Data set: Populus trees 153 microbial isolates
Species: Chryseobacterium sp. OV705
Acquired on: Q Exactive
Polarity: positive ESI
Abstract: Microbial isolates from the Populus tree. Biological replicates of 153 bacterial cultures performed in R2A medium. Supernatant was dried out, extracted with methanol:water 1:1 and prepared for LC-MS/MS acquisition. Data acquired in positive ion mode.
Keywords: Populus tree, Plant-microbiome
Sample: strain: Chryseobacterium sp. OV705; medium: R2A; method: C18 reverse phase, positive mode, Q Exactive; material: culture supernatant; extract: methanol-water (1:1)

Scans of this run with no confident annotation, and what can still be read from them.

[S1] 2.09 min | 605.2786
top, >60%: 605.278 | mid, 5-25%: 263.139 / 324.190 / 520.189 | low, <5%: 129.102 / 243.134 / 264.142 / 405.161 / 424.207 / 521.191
Small ions: 129.102 C6H13N2O+.

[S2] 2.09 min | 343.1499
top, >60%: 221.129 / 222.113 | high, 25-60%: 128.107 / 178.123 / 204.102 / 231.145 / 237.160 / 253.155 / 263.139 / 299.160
Ion formula probably C15H23N2O7+. Estimated probability 0.51.
Peak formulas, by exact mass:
  128.107 C7H14NO+
  178.123 C11H16NO+
  204.102 C12H14NO2+
  221.129 C12H17N2O2+
  222.113 C12H16NO3+
  237.160 C13H21N2O2+
  253.155 C13H21N2O3+ (loss of C2H2O4)
  263.139 C14H19N2O3+ (loss of CH4O4)
  299.160 C14H23N2O5+ (loss of CO2)

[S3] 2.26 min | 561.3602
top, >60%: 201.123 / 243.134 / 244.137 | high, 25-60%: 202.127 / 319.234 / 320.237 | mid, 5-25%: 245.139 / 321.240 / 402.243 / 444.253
Likely deferoxamine, CC(=O)N(O)CCCCCNC(=O)CCC(=O)N(O)CCCCCNC(=O)CCC(=O)N(O)CCCCCN (C25H48N6O8, [M+H]+). Class: Fatty Acyls. Estimated probability 0.83.
Possible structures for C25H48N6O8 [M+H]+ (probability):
  0.83 deferoxamine, CC(=O)N(O)CCCCCNC(=O)CCC(=O)N(O)CCCCCNC(=O)CCC(=O)N(O)CCCCCN
  0.17 other
Peak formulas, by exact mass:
  201.123 C9H17N2O3+
  243.134 C11H19N2O4+ (piece *C(=O)CCC(=O)NCCCCCN(O)C(C)=O)
  319.234 C14H31N4O4+ (piece *N(O)CCCCCNC(=O)CCC(=O)N(O)CCCCCN)

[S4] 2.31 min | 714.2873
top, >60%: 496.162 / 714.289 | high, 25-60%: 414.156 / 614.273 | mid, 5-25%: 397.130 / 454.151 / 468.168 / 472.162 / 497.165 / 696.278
Neutral losses: H2O to 696.278.

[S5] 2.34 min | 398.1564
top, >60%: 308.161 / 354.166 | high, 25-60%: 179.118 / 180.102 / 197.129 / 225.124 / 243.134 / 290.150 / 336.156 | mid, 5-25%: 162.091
Tentative formulas, best first: C17H24N3O8+, score 0.86. If right, neutral C17H23N3O8, [M+H]+. Assuming C17H24N3O8+: main product ions: 354.166 C16H24N3O6+, 336.156 C16H22N3O5+, 308.161 C15H22N3O4+, 290.150 C15H20N3O3+, 243.134 C11H19N2O4+, 225.124 C11H17N2O3+, 197.129 C10H17N2O2+, 180.102 C10H14NO2+, 179.118 C10H15N2O+, 162.091 C10H12NO+. Neutral losses: CO2 to 354.166.

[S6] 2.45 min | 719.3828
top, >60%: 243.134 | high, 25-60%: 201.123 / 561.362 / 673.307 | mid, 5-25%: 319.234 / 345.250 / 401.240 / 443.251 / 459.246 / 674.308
C31H55N6O13+; most likely C31H54N6O13 as [M+H]+. No structure assigned. Estimated probability 0.79.
Peak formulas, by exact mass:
  201.123 C9H17N2O3+
  243.134 C11H19N2O4+
  319.234 C14H31N4O4+
  345.250 C16H33N4O4+
  401.240 C18H33N4O6+

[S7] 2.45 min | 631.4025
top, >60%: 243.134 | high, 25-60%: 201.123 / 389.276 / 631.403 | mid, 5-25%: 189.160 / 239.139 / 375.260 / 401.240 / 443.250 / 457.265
[M+H]+ of C29H54N6O9; a weak lead is CCCC(=O)NCCCCCN(O)C(=O)CCC(=O)NCCCCCN(O)C(=O)CCC(=O)NCCCCCN(O)C(C)=O or something close to it. Estimated probability 0.52.
Possible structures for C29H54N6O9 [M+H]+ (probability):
  0.30 CC(=O)N(O)CCCCCNC(=O)CCC(=O)N(O)CCCCCNC(=O)CCC(=O)N(O)CCCCCNC(=O)C(C)C
  0.29 CCCC(=O)NCCCCCN(O)C(=O)CCC(=O)NCCCCCN(O)C(=O)CCC(=O)NCCCCCN(O)C(C)=O
  0.41 other
Peak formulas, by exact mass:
  189.160 C9H21N2O2+
  201.123 C9H17N2O3+
  239.139 C12H19N2O3+
  243.134 C11H19N2O4+
  375.260 C17H35N4O5+
  389.276 C18H37N4O5+
  401.240 C18H33N4O6+
  443.250 C20H35N4O7+
  457.265 C21H37N4O7+
  631.403 C29H55N6O9+ (precursor)

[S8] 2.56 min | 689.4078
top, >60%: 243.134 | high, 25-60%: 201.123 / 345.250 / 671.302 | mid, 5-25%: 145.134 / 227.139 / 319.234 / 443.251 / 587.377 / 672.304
C31H57N6O11+; most likely C31H56N6O11 as [M+H]+. No structure assigned. Estimated probability 0.78.
Peak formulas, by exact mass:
  145.134 C7H17N2O+
  201.123 C9H17N2O3+
  227.139 C11H19N2O3+
  243.134 C11H19N2O4+
  319.234 C14H31N4O4+
  345.250 C16H33N4O4+
  587.377 C27H51N6O8+
